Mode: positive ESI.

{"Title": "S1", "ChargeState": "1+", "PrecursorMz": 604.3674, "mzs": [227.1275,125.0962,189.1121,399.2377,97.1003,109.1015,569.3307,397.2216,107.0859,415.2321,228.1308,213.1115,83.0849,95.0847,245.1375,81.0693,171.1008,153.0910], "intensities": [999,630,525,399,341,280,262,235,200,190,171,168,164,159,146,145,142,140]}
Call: Best ion formula, uncertain: C30H54NO11+. Elutes at 5.0 min.
Fragment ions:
81.0693: C6H9+
83.0849: C6H11+
95.0847: C7H11+
97.1003: C7H13+
107.0859: C8H11+
109.1015: C8H13+
153.0910: C9H13O2+
171.1008: C9H15O3+
189.1121: C9H17O4+
213.1115: C11H17O4+
227.1275: C12H19O4+
245.1375: C12H21O5+
397.2216: C21H33O7+
399.2377: C21H35O7+
415.2321: C21H35O8+
569.3307: C30H49O10+ (H2O + NH3 lost)

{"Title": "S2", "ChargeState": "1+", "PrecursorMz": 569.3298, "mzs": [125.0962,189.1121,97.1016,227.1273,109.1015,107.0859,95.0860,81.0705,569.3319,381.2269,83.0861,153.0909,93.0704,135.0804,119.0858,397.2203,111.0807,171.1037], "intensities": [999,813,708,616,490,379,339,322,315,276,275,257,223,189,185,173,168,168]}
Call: Ranked ion formulas (unconfirmed): C30H49O10+, score 0.60; C28H50NaO10+, score 0.11. If right, neutral C30H48O10, [M+H]+. Assuming C30H49O10+: fragment formulas: 397.2203 C21H33O7+, 381.2269 C21H33O6+, 227.1273 C12H19O4+, 189.1121 C9H17O4+, 153.0909 C9H13O2+, 119.0858 C9H11+, 111.0807 C7H11O+, 109.1015 C8H13+, 107.0859 C8H11+, 97.1016 C7H13+, 95.0860 C7H11+, 93.0704 C7H9+, 83.0861 C6H11+, 81.0705 C6H9+. Elutes at 5.1 min.

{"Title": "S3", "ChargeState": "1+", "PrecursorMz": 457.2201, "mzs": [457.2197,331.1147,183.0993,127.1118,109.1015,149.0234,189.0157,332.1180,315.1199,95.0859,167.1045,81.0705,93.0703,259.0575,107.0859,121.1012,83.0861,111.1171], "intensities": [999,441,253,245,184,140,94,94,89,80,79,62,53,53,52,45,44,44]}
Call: C24H34NaO7+; most likely C24H34O7 as [M+Na]+. No structure assigned. Elutes at 5.1 min.
Fragment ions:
81.0705: C6H9+
83.0861: C6H11+
93.0703: C7H9+
95.0859: C7H11+
107.0859: C8H11+
109.1015: C8H13+
111.1171: C8H15+
127.1118: C8H15O+
149.0234: C8H5O3+
167.1045: C8H16NaO2+
183.0993: C8H16NaO3+
189.0157: C8H6NaO4+
259.0575: C12H12NaO5+
315.1199: C16H20NaO5+
331.1147: C16H20NaO6+
457.2197: C24H34NaO7+ precursor

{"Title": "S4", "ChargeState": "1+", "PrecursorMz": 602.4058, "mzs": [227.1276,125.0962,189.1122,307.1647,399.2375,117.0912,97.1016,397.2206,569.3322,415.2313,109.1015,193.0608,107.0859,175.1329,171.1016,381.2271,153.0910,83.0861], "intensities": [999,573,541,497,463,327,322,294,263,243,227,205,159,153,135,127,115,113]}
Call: Fragments with one fitting formula: 171.1016 C9H15O3+, 117.0912 C6H13O2+, 109.1015 C8H13+, 107.0859 C8H11+, 97.1016 C7H13+, 83.0861 C6H11+. Elutes at 5.1 min.

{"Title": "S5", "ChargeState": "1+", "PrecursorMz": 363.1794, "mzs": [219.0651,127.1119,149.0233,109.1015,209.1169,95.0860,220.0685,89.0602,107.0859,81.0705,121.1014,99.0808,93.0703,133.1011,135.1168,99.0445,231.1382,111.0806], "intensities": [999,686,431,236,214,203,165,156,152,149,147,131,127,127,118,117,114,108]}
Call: Best ion formula, uncertain: C20H27O6+. Elutes at 5.1 min.
Fragment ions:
81.0705: C6H9+
89.0602: C4H9O2+
93.0703: C7H9+
95.0860: C7H11+
99.0445: C5H7O2+
99.0808: C6H11O+
107.0859: C8H11+
109.1015: C8H13+
111.0806: C7H11O+
127.1119: C8H15O+
135.1168: C10H15+
149.0233: C8H5O3+
209.1169: C12H17O3+
219.0651: C12H11O4+
231.1382: C15H19O2+

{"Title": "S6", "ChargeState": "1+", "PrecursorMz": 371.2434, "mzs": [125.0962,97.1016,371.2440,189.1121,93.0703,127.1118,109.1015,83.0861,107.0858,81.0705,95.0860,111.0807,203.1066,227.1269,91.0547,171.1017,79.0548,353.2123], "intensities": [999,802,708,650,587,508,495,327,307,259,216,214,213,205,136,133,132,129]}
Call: C20H35O6+; most likely C20H34O6 as [M+H]+. No structure assigned. Elutes at 5.0 min.
Fragment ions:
79.0548: C6H7+
81.0705: C6H9+
83.0861: C6H11+
91.0547: C7H7+
93.0703: C7H9+
95.0860: C7H11+
97.1016: C7H13+
107.0858: C8H11+
109.1015: C8H13+
111.0807: C7H11O+
127.1118: C8H15O+
171.1017: C9H15O3+
189.1121: C9H17O4+
203.1066: C13H15O2+
227.1269: C12H19O4+
371.2440: C20H35O6+ precursor

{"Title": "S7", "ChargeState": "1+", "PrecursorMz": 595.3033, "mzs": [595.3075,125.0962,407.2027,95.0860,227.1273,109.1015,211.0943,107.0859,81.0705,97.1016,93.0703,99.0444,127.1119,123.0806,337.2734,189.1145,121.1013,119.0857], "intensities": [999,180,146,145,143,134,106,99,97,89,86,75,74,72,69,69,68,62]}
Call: Fragments with one fitting formula: 127.1119 C8H15O+, 119.0857 C9H11+, 109.1015 C8H13+, 107.0859 C8H11+, 99.0444 C5H7O2+, 97.1016 C7H13+, 95.0860 C7H11+, 93.0703 C7H9+, 81.0705 C6H9+. Elutes at 5.0 min.

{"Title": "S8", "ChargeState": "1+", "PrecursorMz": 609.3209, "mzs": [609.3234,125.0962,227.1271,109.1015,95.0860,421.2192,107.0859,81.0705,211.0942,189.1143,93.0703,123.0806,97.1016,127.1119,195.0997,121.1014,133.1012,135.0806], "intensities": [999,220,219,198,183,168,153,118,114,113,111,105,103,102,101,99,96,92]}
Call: Best ion formula, uncertain: C30H50NaO11+. Elutes at 5.1 min.
Fragment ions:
81.0705: C6H9+
93.0703: C7H9+
95.0860: C7H11+
97.1016: C7H13+
107.0859: C8H11+
109.1015: C8H13+
127.1119: C8H15O+
195.0997: C9H16NaO3+
211.0942: C9H16NaO4+
227.1271: C12H19O4+
421.2192: C21H34NaO7+
609.3234: C30H50NaO11+ precursor

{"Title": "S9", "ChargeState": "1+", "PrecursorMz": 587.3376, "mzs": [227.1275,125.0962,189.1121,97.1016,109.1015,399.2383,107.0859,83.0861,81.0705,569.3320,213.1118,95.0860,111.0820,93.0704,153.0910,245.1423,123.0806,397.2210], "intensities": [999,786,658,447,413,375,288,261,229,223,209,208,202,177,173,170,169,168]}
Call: Fragments with one fitting formula: 109.1015 C8H13+, 107.0859 C8H11+, 97.1016 C7H13+, 95.0860 C7H11+, 93.0704 C7H9+, 83.0861 C6H11+, 81.0705 C6H9+. Elutes at 5.0 min.

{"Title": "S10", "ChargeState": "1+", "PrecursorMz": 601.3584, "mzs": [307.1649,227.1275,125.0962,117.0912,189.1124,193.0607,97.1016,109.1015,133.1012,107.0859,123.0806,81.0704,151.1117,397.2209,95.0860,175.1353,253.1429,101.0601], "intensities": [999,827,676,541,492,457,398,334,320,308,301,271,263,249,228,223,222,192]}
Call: The ion is C31H53O11+. Another ion of the same compound would help confirm this. Elutes at 5.0 min.
Fragment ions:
81.0704: C6H9+
95.0860: C7H11+
97.1016: C7H13+
101.0601: C5H9O2+
107.0859: C8H11+
109.1015: C8H13+
117.0912: C6H13O2+
151.1117: C10H15O+
189.1124: C9H17O4+
227.1275: C12H19O4+
253.1429: C14H21O4+
397.2209: C21H33O7+

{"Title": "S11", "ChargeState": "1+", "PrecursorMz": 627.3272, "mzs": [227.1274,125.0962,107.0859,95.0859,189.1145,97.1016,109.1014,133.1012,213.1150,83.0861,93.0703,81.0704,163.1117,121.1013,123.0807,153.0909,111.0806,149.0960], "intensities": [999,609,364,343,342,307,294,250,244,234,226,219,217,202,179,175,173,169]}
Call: Fragments with one fitting formula: 163.1117 C11H15O+, 111.0806 C7H11O+, 109.1014 C8H13+, 107.0859 C8H11+, 97.1016 C7H13+, 95.0859 C7H11+, 93.0703 C7H9+, 83.0861 C6H11+, 81.0704 C6H9+. Ranked ion formulas (unconfirmed): C34H47N2O9+, score 0.19. Elutes at 5.0 min.

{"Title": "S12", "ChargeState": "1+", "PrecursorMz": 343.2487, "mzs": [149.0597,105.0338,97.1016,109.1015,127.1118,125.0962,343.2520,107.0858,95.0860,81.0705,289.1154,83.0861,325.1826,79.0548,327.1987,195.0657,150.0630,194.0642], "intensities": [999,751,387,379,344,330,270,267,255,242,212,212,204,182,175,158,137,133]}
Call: C19H35O5+; most likely C19H34O5 as [M+H]+. No structure assigned. Elutes at 5.0 min.
Fragment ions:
79.0548: C6H7+
81.0705: C6H9+
83.0861: C6H11+
95.0860: C7H11+
97.1016: C7H13+
105.0338: C7H5O+
107.0858: C8H11+
109.1015: C8H13+
127.1118: C8H15O+
149.0597: C9H9O2+
343.2520: C19H35O5+ precursor

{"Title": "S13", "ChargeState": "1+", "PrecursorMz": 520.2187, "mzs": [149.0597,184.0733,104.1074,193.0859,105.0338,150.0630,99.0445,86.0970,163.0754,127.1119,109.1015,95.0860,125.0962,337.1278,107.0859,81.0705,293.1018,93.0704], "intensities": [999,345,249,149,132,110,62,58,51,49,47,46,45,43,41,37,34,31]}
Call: Ranked ion formulas (unconfirmed): C26H34NO10+, score 0.60. Assuming C26H34NO10+: fragment formulas: 337.1278 C17H21O7+, 193.0859 C11H13O3+, 163.0754 C10H11O2+, 149.0597 C9H9O2+, 127.1119 C8H15O+, 109.1015 C8H13+, 107.0859 C8H11+, 105.0338 C7H5O+, 99.0445 C5H7O2+, 95.0860 C7H11+. Elutes at 5.1 min.

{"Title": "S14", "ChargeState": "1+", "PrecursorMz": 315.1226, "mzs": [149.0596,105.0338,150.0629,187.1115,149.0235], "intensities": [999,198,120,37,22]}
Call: [M+H]+ of C18H18O5; probably Diethylene glycol dibenzoate, O=C(OCCOCCOC(=O)c1ccccc1)c1ccccc1 or a near isomer. Elutes at 5.1 min.
Ranked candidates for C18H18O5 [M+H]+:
0.42 Diethylene glycol dibenzoate, O=C(OCCOCCOC(=O)c1ccccc1)c1ccccc1
0.58 none of these
Fragment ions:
105.0338: C7H5O+
149.0596: C9H9O2+

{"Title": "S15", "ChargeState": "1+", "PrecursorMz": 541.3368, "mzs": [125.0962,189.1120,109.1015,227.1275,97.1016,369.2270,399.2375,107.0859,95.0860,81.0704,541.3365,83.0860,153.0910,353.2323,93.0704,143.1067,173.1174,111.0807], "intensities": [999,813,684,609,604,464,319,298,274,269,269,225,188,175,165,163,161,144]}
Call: Ranked ion formulas (unconfirmed): C29H49O9+, score 0.89. Assuming C29H49O9+: peaks explained: 399.2375 C21H35O7+, 369.2270 C20H33O6+, 353.2323 C20H33O5+, 227.1275 C12H19O4+, 189.1120 C9H17O4+, 173.1174 C9H17O3+, 153.0910 C9H13O2+, 143.1067 C8H15O2+, 111.0807 C7H11O+, 109.1015 C8H13+, 107.0859 C8H11+, 97.1016 C7H13+, 95.0860 C7H11+, 93.0704 C7H9+, 83.0860 C6H11+, 81.0704 C6H9+. Elutes at 5.1 min.

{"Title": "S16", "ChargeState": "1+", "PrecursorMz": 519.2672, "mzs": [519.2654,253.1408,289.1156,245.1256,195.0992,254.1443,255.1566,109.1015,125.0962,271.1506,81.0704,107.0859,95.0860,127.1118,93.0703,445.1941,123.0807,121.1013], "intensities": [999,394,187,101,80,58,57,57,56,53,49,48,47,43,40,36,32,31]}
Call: Fragments with one fitting formula: 127.1118 C8H15O+, 109.1015 C8H13+, 107.0859 C8H11+, 95.0860 C7H11+, 93.0703 C7H9+, 81.0704 C6H9+. Elutes at 5.0 min.

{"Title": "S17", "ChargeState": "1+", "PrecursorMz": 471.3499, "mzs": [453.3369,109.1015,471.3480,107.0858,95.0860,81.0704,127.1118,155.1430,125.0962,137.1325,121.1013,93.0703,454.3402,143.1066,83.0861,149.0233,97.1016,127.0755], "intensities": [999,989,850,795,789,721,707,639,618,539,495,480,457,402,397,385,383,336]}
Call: C30H47O4+; most likely C30H46O4 as [M+H]+. No structure assigned. Elutes at 5.1 min.
Fragment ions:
81.0704: C6H9+
83.0861: C6H11+
93.0703: C7H9+
95.0860: C7H11+
97.1016: C7H13+
107.0858: C8H11+
109.1015: C8H13+
127.0755: C7H11O2+
127.1118: C8H15O+
137.1325: C10H17+
143.1066: C8H15O2+
149.0233: C8H5O3+
155.1430: C10H19O+
453.3369: C30H45O3+ (H2O lost)
471.3480: C30H47O4+ precursor

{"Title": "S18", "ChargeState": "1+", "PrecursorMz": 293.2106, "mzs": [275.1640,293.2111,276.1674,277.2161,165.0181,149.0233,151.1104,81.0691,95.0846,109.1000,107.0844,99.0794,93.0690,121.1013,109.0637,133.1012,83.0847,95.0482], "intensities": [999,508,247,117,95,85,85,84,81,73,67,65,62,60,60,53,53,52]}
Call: The ion is C18H29O3+. This scan alone may not settle the call. Some main peaks are unassigned, so the spectrum may be mixed. Elutes at 5.1 min.

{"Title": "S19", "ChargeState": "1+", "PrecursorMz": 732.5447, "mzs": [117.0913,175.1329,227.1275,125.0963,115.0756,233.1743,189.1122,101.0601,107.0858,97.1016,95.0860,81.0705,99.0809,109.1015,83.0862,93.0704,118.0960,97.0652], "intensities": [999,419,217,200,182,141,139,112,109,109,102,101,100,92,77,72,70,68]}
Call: Tentatively PPG (12), CC(O)COC(C)COC(C)COC(C)COC(C)COC(C)COC(C)COC(C)COC(C)COC(C)COC(C)COC(C)CO (C36H74O13, [M+NH4]+). Elutes at 5.0 min.
Ranked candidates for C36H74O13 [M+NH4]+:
0.67 PPG (12), CC(O)COC(C)COC(C)COC(C)COC(C)COC(C)COC(C)COC(C)COC(C)COC(C)COC(C)COC(C)CO
0.05 OCCCOCCCOCCCOCCCOCCCOCCCOCCCOCCCOCCCOCCCOCCCOCCCO
0.28 none of these
Fragment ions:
81.0705: C6H9+
83.0862: C6H11+
93.0704: C7H9+
95.0860: C7H11+
97.0652: C6H9O+
97.1016: C7H13+
99.0809: C6H11O+
101.0601: C5H9O2+
107.0858: C8H11+
109.1015: C8H13+
115.0756: C6H11O2+
117.0913: C6H13O2+
175.1329: C9H19O3+
189.1122: C9H17O4+
227.1275: C12H19O4+
233.1743: C12H25O4+

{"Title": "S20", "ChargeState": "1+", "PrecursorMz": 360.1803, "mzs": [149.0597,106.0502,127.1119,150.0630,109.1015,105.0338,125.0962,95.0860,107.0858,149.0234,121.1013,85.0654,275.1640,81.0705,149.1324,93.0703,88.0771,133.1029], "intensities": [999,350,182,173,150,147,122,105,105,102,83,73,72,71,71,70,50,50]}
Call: Best ion formula, uncertain: C20H26NO5+. This scan alone may not settle the call. Elutes at 5.1 min.
Fragment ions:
81.0705: C6H9+
85.0654: C5H9O+
93.0703: C7H9+
95.0860: C7H11+
105.0338: C7H5O+
107.0858: C8H11+
109.1015: C8H13+
127.1119: C8H15O+
149.0234: C8H5O3+
149.0597: C9H9O2+
149.1324: C11H17+
275.1640: C17H23O3+ (C3H3NO2 lost)

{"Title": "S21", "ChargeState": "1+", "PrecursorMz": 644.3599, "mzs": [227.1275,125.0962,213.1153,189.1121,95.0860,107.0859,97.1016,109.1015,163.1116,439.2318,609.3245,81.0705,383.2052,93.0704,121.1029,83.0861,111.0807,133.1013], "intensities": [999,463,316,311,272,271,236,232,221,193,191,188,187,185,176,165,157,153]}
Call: Precursor loses H2O + NH3 to 609.3245. Fragments with one fitting formula: 111.0807 C7H11O+, 109.1015 C8H13+, 107.0859 C8H11+, 97.1016 C7H13+, 95.0860 C7H11+, 93.0704 C7H9+, 83.0861 C6H11+, 81.0705 C6H9+. Elutes at 5.0 min.

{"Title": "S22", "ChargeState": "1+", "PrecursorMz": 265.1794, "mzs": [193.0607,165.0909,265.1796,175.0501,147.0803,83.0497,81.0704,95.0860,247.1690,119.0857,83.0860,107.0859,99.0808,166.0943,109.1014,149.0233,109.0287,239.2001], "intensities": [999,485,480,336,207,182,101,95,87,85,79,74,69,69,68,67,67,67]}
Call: The ion is C16H25O3+. Elutes at 5.2 min.

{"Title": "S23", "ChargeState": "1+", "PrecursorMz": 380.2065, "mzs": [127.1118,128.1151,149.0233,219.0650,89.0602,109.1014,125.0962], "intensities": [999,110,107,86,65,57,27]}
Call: C20H30NO6+; most likely C20H26O6 as [M+NH4]+. No structure assigned. Elutes at 5.0 min.
Fragment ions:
89.0602: C4H9O2+
109.1014: C8H13+
127.1118: C8H15O+
149.0233: C8H5O3+
219.0650: C12H11O4+

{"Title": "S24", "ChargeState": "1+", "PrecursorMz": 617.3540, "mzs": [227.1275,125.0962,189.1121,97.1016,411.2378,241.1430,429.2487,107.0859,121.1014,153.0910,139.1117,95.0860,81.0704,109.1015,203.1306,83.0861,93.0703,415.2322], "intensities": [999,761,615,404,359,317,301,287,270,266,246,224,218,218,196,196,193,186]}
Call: Best ion formula, uncertain: C31H53O12+. Another ion of the same compound would help confirm this. Elutes at 5.0 min.
Fragment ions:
81.0704: C6H9+
83.0861: C6H11+
93.0703: C7H9+
95.0860: C7H11+
97.1016: C7H13+
107.0859: C8H11+
109.1015: C8H13+
139.1117: C9H15O+
153.0910: C9H13O2+
189.1121: C9H17O4+
227.1275: C12H19O4+
241.1430: C13H21O4+
411.2378: C22H35O7+
415.2322: C21H35O8+
429.2487: C22H37O8+

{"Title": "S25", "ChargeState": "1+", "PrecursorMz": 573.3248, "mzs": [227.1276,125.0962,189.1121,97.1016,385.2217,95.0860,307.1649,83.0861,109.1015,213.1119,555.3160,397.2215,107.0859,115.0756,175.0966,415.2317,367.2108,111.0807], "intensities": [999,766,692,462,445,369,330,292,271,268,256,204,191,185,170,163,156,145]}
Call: Precursor loses H2O to 555.3160. Ranked ion formulas (unconfirmed): C29H49O11+, score 0.65. Assuming C29H49O11+: fragment formulas: 555.3160 C29H47O10+, 415.2317 C21H35O8+, 397.2215 C21H33O7+, 385.2217 C20H33O7+, 367.2108 C20H31O6+, 227.1276 C12H19O4+, 213.1119 C11H17O4+, 189.1121 C9H17O4+, 175.0966 C8H15O4+, 115.0756 C6H11O2+, 111.0807 C7H11O+, 109.1015 C8H13+, 107.0859 C8H11+, 97.1016 C7H13+, 95.0860 C7H11+, 83.0861 C6H11+. Elutes at 5.0 min.

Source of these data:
Listed for the study as a whole: Homo sapiens, environmental samples
Mass spectrometer: Orbitrap (Q-Exactive)
Study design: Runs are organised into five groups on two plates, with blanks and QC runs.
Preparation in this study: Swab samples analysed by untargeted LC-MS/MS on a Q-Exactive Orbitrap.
Material: swab
